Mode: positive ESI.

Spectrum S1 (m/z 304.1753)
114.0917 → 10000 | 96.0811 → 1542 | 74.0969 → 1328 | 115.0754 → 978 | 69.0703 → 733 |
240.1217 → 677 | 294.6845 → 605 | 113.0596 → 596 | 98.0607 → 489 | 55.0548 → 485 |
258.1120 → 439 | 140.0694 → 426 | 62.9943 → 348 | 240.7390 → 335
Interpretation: Likely formula C14H25NO6 ([M+H]+, ion C14H26NO6+). (p = 0.90). Observed at 4.3 min.
Fragment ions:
- 55.0548 = C4H7+
- 69.0703 = C5H9+
- 74.0969 = C4H12N+
- 96.0811 = C6H10N+
- 98.0607 = C5H8NO+
- 113.0596 = C6H9O2+ (loss of C8H17NO4)
- 114.0917 = C6H12NO+ (loss of C8H14O5)
- 115.0754 = C6H11O2+ (loss of C8H15NO4)

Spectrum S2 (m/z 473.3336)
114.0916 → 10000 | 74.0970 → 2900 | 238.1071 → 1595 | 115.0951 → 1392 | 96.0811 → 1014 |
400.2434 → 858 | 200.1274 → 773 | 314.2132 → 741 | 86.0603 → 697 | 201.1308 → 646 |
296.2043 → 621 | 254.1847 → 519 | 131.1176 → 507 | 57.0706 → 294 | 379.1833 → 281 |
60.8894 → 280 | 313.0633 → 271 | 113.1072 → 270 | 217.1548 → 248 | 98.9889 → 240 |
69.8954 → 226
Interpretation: Fragments with one fitting formula: 114.0916 C6H12NO+, 96.0811 C6H10N+, 86.0603 C4H8NO+, 74.0970 C4H12N+. Formula: undetermined. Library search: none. Observed at 4.4 min.

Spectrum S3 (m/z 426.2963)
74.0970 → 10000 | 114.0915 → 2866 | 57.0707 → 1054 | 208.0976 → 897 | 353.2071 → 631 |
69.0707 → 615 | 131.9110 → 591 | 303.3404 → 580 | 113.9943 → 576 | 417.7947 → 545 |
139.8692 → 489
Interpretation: Tentative formulas, best first: C22H40N3O5+ (score 0.56, explains 54%). Top candidate: [M+H]+ of C22H39N3O5. If C22H40N3O5+: main product ions: 353.2071 C18H29N2O5+, 208.0976 C11H14NO3+, 114.0915 C6H12NO+, 74.0970 C4H12N+, 69.0707 C5H9+, 57.0707 C4H9+. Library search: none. Observed at 4.4 min.

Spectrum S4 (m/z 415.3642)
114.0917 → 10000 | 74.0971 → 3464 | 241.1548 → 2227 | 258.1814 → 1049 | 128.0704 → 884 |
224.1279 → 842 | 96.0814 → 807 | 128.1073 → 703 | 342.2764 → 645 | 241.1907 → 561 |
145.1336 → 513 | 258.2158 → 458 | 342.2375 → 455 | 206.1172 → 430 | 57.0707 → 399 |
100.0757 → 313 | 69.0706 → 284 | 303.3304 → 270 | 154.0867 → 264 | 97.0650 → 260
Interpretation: Fragments with one fitting formula: 145.1336 C7H17N2O+, 128.1073 C7H14NO+, 128.0704 C6H10NO2+, 114.0917 C6H12NO+, 96.0814 C6H10N+, 74.0971 C4H12N+. Tentative formulas, best first: C22H47N4O3+ (score 0.13, explains 72%). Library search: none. Observed at 4.5 min.

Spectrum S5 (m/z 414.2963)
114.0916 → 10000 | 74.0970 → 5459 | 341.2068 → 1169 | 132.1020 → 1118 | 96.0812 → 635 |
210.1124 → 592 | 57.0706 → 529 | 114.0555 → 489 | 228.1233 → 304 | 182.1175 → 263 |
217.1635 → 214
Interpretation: Likely formula C21H39N3O5 ([M+H]+, ion C21H40N3O5+). (p = 0.77). Observed at 4.5 min.
Fragment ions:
- 57.0706 = C4H9+
- 74.0970 = C4H12N+
- 96.0812 = C6H10N+
- 114.0555 = C5H8NO2+
- 114.0916 = C6H12NO+
- 132.1020 = C6H14NO2+
- 210.1124 = C11H16NO3+

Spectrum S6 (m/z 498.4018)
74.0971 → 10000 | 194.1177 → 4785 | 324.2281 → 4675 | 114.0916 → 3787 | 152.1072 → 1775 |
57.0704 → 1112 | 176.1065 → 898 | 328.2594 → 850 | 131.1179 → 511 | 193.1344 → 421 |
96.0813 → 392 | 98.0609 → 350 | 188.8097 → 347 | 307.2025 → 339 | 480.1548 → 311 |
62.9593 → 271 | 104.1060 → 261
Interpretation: Fragments with one fitting formula: 152.1072 C9H14NO+, 131.1179 C6H15N2O+, 114.0916 C6H12NO+, 74.0971 C4H12N+, 57.0704 C4H9+. Tentative formulas, best first: C26H52N5O4+ (score 0.48, explains 85%). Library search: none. Observed at 4.6 min.

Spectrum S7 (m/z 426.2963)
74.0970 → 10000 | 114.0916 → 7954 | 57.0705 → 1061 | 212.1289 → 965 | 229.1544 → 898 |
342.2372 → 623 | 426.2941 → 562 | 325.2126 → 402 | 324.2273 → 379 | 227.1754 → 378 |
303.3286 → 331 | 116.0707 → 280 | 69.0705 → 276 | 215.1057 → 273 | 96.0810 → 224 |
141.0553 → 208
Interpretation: Tentative composition C22H40N3O5+. (p = 0.56). Observed at 4.8 min.
Fragment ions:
- 57.0705 = C4H9+
- 74.0970 = C4H12N+
- 114.0916 = C6H12NO+
- 212.1289 = C11H18NO3+
- 229.1544 = C11H21N2O3+ (loss of C11H19NO2)
- 325.2126 = C17H29N2O4+ (loss of C5H11NO)
- 426.2941 = C22H40N3O5+ (precursor)

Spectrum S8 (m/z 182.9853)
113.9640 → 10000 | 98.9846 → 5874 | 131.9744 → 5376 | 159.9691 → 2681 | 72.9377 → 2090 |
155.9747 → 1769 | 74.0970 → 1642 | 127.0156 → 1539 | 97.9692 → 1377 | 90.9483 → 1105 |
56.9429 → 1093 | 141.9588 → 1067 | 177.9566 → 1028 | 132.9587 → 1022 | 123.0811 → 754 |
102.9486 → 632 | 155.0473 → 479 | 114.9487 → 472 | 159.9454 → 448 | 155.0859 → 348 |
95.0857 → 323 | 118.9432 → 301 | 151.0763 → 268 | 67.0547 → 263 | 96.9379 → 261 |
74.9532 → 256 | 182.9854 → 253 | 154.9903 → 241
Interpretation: Reads as inorganic or metal-containing ion. (p = 0.80). Observed at 4.8 min.

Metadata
Source given for the study: environmental samples
MS platform: Q Exactive
Study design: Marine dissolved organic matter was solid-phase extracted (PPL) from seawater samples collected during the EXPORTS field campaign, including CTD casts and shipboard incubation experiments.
Setting: shipboard incubation experiment
Method: LC-MS/MS positive mode, Q Exactive
Material: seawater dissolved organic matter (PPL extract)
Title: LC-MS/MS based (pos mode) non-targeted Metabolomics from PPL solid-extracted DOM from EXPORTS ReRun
Tags: dom, EXPORTS, Marine Metabolomics
Repository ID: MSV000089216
